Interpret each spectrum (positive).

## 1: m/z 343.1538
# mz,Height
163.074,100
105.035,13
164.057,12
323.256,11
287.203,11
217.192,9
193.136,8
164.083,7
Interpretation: Likely Di(propylene glycol) dibenzoate, CC(COCC(C)OC(=O)c1ccccc1)OC(=O)c1ccccc1 (C20H22O5, [M+H]+). Estimated probability 0.82. Retention time: 8.8 min.
Candidates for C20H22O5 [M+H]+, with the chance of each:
- 0.82 Di(propylene glycol) dibenzoate, CC(COCC(C)OC(=O)c1ccccc1)OC(=O)c1ccccc1
- 0.06 2-(2-benzoyloxypropoxy)propyl benzoate, CC(COC(=O)c1ccccc1)OCC(C)OC(=O)c1ccccc1
- 0.12 none of these
Assigned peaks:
- m/z 163.074 C10H11O2+

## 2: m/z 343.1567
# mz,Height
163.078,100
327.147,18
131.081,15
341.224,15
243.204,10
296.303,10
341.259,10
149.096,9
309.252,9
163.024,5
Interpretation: Best ion formula, uncertain: C20H23O5+. A better scan would help confirm this. Much of the strong signal is not assigned to this ion. Retention time: 8.8 min.

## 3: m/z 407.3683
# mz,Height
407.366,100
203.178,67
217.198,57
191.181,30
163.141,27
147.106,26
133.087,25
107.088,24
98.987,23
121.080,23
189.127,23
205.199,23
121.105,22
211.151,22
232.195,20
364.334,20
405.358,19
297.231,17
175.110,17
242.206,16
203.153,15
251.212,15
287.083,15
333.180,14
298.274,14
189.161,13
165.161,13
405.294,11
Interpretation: Best ion formula, uncertain: C30H47+. A better scan would help confirm this. Much of the strong signal is not assigned to this ion. Retention time: 9.0 min.

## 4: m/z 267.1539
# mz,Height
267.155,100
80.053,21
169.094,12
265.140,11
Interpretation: Best ion formula, uncertain: C13H24NaO4+. A better scan would help confirm this. Retention time: 9.0 min.

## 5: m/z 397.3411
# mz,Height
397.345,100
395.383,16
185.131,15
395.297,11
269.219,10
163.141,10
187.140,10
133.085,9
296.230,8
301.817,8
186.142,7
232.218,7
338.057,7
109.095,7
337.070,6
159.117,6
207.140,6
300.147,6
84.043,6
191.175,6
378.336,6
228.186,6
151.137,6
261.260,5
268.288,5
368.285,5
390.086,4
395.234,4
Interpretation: Best ion formula, uncertain: C28H45O+. A better scan would help confirm this. Retention time: 9.4 min.

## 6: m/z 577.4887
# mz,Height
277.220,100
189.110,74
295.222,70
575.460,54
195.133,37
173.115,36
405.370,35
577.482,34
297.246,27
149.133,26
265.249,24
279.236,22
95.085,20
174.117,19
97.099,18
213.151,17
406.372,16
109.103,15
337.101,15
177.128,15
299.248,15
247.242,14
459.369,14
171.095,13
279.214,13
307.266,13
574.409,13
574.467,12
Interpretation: Fragments with one fitting formula: 149.133 C11H17+. Retention time: 9.4 min.

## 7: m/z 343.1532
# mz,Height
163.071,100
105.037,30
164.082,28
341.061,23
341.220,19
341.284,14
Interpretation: The ion is C20H23O5+. A better scan would help confirm this. Much of the strong signal is not assigned to this ion. Retention time: 9.4 min.

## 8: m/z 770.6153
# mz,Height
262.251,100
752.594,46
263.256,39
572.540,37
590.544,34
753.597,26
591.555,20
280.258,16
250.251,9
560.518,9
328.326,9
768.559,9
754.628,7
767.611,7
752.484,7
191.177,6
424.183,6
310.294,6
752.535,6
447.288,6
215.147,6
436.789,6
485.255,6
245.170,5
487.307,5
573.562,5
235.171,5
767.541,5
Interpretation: Ion C44H84NO9+, likely [M+H]+ of C44H83NO9; structure open. Class: Sphingolipids. Estimated probability 0.88. Retention time: 9.4 min.
Assigned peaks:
- m/z 235.171 C15H23O2+
- m/z 250.251 C17H32N+
- m/z 262.251 C18H32N+
- m/z 572.540 C38H70NO2+
- m/z 573.562 C39H73O2+
- m/z 591.555 C42H71O+
- m/z 752.594 C44H82NO8+ (H2O lost)

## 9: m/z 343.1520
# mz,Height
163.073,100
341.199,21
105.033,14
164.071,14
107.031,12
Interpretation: Best ion formula, uncertain: C20H23O5+. A better scan would help confirm this. Much of the strong signal is not assigned to this ion. Retention time: 9.5 min.

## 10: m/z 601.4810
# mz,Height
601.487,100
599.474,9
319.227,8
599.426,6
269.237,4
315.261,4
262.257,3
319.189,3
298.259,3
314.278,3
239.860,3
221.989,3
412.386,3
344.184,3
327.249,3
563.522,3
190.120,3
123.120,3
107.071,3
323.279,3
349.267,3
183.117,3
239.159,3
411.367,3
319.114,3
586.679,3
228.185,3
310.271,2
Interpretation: Best ion formula, uncertain: C36H66NaO5+. Another ion of the same compound would help confirm this. Retention time: 9.5 min.

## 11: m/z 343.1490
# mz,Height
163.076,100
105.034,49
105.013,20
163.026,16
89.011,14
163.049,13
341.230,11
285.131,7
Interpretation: [M+H]+ of C20H22O5; best candidate, uncertain: Di(propylene glycol) dibenzoate, CC(COCC(C)OC(=O)c1ccccc1)OC(=O)c1ccccc1. Class: Benzene and substituted derivatives. A better scan would help confirm this. Estimated probability 0.54. Retention time: 9.5 min.
Candidates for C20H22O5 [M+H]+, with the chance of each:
- 0.54 Di(propylene glycol) dibenzoate, CC(COCC(C)OC(=O)c1ccccc1)OC(=O)c1ccccc1
- 0.09 2-(2-benzoyloxypropoxy)propyl benzoate, CC(COC(=O)c1ccccc1)OCC(C)OC(=O)c1ccccc1
- 0.08 3-(3-benzoyloxypropoxy)propyl benzoate, O=C(OCCCOCCCOC(=O)c1ccccc1)c1ccccc1
- 0.07 2-(1-benzoyloxypropan-2-yloxy)propyl benzoate, CC(COC(=O)c1ccccc1)OC(C)COC(=O)c1ccccc1
- 0.22 none of these
Assigned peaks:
- m/z 105.034 C7H5O+
- m/z 163.076 C10H11O2+

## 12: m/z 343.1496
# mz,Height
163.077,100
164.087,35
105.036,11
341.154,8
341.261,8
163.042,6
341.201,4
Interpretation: Likely Di(propylene glycol) dibenzoate, CC(COCC(C)OC(=O)c1ccccc1)OC(=O)c1ccccc1 or a close isomer (C20H22O5, [M+H]+). A better scan would help confirm this. Estimated probability 0.72. Retention time: 9.5 min.
Candidates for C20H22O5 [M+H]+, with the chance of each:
- 0.40 Di(propylene glycol) dibenzoate, CC(COCC(C)OC(=O)c1ccccc1)OC(=O)c1ccccc1
- 0.09 2-(2-benzoyloxypropoxy)propyl benzoate, CC(COC(=O)c1ccccc1)OCC(C)OC(=O)c1ccccc1
- 0.08 3-(3-benzoyloxypropoxy)propyl benzoate, O=C(OCCCOCCCOC(=O)c1ccccc1)c1ccccc1
- 0.07 2-(1-benzoyloxypropan-2-yloxy)propyl benzoate, CC(COC(=O)c1ccccc1)OC(C)COC(=O)c1ccccc1
- 0.36 none of these
Assigned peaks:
- m/z 163.077 C10H11O2+

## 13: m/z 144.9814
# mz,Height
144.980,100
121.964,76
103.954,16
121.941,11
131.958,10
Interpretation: Best ion formula, uncertain: C2H7ClO3P+. Much of the strong signal is not assigned to this ion. Retention time: 9.9 min.

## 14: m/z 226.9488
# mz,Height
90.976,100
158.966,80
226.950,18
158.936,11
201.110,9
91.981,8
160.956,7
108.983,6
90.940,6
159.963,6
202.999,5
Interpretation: Reads as inorganic or metal-containing ion. Estimated probability 0.80. Retention time: 9.9 min.

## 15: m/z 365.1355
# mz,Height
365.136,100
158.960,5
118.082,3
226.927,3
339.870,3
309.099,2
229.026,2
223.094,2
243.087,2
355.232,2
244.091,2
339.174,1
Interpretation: Best ion formula, uncertain: C20H22NaO5+. Another ion of the same compound would help confirm this. Retention time: 10.0 min.

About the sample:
Source given for the study: environmental samples
Instrument: maXis
Study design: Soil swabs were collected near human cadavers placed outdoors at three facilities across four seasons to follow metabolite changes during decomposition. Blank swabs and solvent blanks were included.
Treatment: cadaver decomposition
Setting: temperate forest facility
Method: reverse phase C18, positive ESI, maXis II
Material: soil swab near human cadaver
Data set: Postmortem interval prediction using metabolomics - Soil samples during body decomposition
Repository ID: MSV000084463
